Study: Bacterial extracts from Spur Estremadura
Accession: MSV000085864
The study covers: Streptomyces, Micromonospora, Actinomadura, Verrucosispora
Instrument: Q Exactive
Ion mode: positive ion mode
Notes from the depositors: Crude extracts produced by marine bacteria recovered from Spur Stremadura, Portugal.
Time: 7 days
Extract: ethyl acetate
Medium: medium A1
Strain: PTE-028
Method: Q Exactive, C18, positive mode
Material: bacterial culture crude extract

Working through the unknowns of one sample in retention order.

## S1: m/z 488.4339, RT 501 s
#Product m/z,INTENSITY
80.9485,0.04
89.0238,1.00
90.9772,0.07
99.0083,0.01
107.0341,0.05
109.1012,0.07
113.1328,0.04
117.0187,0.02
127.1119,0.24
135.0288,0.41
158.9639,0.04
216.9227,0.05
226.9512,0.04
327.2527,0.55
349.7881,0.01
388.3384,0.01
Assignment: Tentative composition C28H58NO5+. This scan alone may not settle the call. Confidence 0.55.
Peak formulas, by exact mass: 135.0288 = C4H7O5+; 127.1119 = C8H15O+; 109.1012 = C8H13+; 107.0341 = C3H7O4+; 89.0238 = C3H5O3+

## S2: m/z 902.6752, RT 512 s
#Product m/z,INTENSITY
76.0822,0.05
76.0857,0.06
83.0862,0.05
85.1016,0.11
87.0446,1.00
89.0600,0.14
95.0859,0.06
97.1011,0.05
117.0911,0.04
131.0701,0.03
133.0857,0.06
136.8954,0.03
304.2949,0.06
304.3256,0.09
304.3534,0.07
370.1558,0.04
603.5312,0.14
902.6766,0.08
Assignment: Low-mass fragments fit 97.1011 C7H13+, 95.0859 C7H11+, 89.0600 C4H9O2+, 87.0446 C4H7O2+, 85.1016 C6H13+, 83.0862 C6H11+.

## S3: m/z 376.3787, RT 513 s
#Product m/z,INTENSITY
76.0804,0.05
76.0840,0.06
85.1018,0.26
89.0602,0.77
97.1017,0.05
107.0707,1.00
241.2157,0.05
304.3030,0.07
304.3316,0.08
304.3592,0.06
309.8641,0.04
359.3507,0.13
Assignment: Tentatively 2-(2-octadecoxyethoxy)ethanol, CCCCCCCCCCCCCCCCCCOCCOCCO or a related isomer (C22H46O3, [M+NH4]+). Confidence 0.50.
Structure candidates for C22H46O3 [M+NH4]+, most likely first: 2-(2-octadecoxyethoxy)ethanol, CCCCCCCCCCCCCCCCCCOCCOCCO 0.42; 2-[2-(16-methylheptadecoxy)ethoxy]ethanol, CC(C)CCCCCCCCCCCCCCCOCCOCCO 0.16; something else 0.42
Peak formulas, by exact mass: 359.3507 = C22H47O3+ (NH3 lost); 107.0707 = C4H11O3+; 97.1017 = C7H13+; 85.1018 = C6H13+

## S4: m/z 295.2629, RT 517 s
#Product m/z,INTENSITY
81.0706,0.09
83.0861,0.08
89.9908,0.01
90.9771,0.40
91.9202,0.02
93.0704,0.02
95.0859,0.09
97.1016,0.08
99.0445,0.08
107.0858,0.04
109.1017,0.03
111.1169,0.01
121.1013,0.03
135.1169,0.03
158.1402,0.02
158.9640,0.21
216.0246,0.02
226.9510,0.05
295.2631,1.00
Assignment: Low-mass fragments fit 135.1169 C10H15+, 121.1013 C9H13+, 109.1017 C8H13+, 107.0858 C8H11+, 99.0445 C5H7O2+, 97.1016 C7H13+, 95.0859 C7H11+, 93.0704 C7H9+, 83.0861 C6H11+, 81.0706 C6H9+.

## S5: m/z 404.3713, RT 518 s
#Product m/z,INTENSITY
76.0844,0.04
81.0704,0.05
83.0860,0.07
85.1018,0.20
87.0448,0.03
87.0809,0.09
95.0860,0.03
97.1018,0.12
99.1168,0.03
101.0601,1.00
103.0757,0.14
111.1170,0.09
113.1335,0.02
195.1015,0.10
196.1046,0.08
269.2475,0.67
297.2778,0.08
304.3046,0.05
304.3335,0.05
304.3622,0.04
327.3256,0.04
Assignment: Formula candidates: C23H50NO4+ (66% of fragment height). Low-mass fragments fit 111.1170 C8H15+, 103.0757 C5H11O2+, 101.0601 C5H9O2+, 97.1018 C7H13+, 87.0809 C5H11O+, 85.1018 C6H13+, 83.0860 C6H11+.

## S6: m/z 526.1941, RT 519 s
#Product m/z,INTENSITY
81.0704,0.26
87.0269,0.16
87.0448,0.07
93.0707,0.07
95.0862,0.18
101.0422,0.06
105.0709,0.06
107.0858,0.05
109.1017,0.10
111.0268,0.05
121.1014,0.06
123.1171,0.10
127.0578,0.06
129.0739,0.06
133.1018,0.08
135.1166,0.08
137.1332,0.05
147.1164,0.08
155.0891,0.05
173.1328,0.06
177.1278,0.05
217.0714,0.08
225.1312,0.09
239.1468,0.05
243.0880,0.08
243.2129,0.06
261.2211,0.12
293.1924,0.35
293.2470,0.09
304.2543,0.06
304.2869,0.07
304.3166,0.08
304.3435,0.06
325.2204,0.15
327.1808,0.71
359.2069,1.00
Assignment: Low-mass fragments fit 173.1328 C13H17+, 147.1164 C11H15+, 135.1166 C10H15+, 133.1018 C10H13+, 123.1171 C9H15+, 121.1014 C9H13+, 109.1017 C8H13+, 107.0858 C8H11+, 105.0709 C8H9+, 95.0862 C7H11+, 93.0707 C7H9+, 87.0448 C4H7O2+, 81.0704 C6H9+.

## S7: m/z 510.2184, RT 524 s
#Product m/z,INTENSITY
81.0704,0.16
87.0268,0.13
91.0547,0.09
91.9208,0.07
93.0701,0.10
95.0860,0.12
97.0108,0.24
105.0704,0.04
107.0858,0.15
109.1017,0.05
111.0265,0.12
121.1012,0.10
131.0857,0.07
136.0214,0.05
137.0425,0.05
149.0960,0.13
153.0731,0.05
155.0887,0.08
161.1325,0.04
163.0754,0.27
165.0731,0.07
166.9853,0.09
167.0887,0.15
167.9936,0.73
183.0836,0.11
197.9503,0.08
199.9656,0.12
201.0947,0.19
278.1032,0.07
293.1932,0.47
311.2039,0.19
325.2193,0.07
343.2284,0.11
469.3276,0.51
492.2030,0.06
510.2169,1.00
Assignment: Low-mass fragments fit 161.1325 C12H17+, 131.0857 C10H11+, 121.1012 C9H13+, 109.1017 C8H13+, 107.0858 C8H11+, 105.0704 C8H9+, 95.0860 C7H11+, 93.0701 C7H9+, 91.0547 C7H7+, 81.0704 C6H9+.

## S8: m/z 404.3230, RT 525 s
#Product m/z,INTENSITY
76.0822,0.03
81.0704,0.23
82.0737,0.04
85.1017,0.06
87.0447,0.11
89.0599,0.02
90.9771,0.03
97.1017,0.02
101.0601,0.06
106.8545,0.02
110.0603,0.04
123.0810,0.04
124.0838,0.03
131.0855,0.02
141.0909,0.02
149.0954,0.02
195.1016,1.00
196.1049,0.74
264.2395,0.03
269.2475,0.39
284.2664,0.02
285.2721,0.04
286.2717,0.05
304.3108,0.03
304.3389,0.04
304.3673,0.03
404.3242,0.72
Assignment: Low-mass fragments fit 101.0601 C5H9O2+, 87.0447 C4H7O2+, 85.1017 C6H13+, 81.0704 C6H9+.

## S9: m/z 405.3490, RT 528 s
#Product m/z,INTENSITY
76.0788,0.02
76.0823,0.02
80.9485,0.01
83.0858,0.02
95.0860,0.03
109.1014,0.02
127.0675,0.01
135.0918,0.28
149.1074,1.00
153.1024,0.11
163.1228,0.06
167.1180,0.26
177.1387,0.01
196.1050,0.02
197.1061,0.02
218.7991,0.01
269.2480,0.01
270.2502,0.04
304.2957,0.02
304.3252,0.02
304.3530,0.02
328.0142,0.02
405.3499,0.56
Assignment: Ion C25H45N2O2+, likely [M+H]+ of C25H44N2O2; structure open. Confidence 0.70.
Structure candidates for C25H44N2O2 [M+H]+, most likely first: CCCCCCCCCCCCCCCCC(=O)OCc1nc(C)c(C)nc1C (in silico) 0.16; something else 0.84
Peak formulas, by exact mass: 405.3499 = C25H45N2O2+ precursor; 167.1180 = C9H15N2O+; 163.1228 = C10H15N2+; 153.1024 = C8H13N2O+; 149.1074 = C9H13N2+; 135.0918 = C8H11N2+

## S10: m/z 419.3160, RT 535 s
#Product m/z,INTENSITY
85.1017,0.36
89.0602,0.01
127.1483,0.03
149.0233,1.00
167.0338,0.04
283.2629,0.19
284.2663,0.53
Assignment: Ion C26H43O4+, likely [M+H]+ of C26H42O4; structure open. Likely class: Benzene and substituted derivatives. Confidence 0.95.
Structure candidates for C26H42O4 [M+H]+, most likely first: Diisononyl phthalate, CC(C)CCCCCCOC(=O)c1ccccc1C(=O)OCCCCCCC(C)C 0.30; Bis(3,5,5-trimethylhexyl) phthalate, CC(CCOC(=O)c1ccccc1C(=O)OCCC(C)CC(C)(C)C)CC(C)(C)C 0.06; Dinonyl phthalate, CCCCCCCCCOC(=O)c1ccccc1C(=O)OCCCCCCCCC 0.05; something else 0.59
Peak formulas, by exact mass: 283.2629 = C18H35O2+ (C8H8O2 lost); 167.0338 = C8H7O4+; 149.0233 = C8H5O3+; 85.1017 = C6H13+

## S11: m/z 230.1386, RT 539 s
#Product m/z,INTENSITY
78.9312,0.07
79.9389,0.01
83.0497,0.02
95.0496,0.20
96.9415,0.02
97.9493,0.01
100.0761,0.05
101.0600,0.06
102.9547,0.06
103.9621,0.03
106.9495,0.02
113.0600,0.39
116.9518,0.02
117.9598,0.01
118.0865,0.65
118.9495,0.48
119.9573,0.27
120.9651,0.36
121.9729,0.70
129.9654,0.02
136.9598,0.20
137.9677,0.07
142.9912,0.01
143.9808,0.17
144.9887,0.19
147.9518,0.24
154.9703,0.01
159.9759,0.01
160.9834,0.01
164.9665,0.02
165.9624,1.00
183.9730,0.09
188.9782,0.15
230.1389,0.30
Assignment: Tentative composition C11H20NO4+. The call may need more than this one scan. Much of the strong signal is not assigned to this ion.

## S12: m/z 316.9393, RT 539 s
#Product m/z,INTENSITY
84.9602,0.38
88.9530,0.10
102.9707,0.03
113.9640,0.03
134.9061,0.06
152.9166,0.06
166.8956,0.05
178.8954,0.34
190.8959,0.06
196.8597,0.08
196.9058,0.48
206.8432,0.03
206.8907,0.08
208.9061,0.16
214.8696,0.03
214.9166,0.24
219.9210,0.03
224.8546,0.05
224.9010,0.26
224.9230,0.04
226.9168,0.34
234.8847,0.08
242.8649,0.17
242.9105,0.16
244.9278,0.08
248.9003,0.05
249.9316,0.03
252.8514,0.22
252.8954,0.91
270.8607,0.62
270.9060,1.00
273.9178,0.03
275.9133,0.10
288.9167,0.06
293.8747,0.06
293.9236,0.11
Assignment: Reads as inorganic or metal-containing ion. Confidence 0.80.

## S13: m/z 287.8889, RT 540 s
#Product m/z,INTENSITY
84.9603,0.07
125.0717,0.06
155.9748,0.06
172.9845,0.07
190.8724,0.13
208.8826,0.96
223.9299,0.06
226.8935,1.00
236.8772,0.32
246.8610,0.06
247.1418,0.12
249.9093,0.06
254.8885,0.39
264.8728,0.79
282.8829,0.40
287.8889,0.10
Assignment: Reads as inorganic or metal-containing ion. Confidence 0.80.

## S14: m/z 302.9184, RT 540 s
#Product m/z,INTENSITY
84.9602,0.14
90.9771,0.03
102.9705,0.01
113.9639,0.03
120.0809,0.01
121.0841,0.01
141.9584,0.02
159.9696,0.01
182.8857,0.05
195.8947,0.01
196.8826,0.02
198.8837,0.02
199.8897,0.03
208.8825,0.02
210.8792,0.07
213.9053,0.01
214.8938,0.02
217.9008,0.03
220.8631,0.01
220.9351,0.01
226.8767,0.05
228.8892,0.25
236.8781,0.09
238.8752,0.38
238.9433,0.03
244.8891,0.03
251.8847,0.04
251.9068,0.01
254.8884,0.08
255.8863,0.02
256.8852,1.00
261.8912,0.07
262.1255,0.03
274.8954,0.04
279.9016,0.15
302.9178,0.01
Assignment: Reads as inorganic or metal-containing ion. Confidence 0.80.

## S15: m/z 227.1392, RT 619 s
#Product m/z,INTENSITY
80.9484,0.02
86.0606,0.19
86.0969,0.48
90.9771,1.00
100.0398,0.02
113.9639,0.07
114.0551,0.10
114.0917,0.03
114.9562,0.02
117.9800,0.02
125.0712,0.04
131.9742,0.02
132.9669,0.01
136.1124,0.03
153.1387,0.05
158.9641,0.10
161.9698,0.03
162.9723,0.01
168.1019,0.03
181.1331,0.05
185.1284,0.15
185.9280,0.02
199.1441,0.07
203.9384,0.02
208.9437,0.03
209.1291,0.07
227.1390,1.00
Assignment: Ion C11H19N2O3+, likely [M+H]+ of C11H18N2O3; structure open.
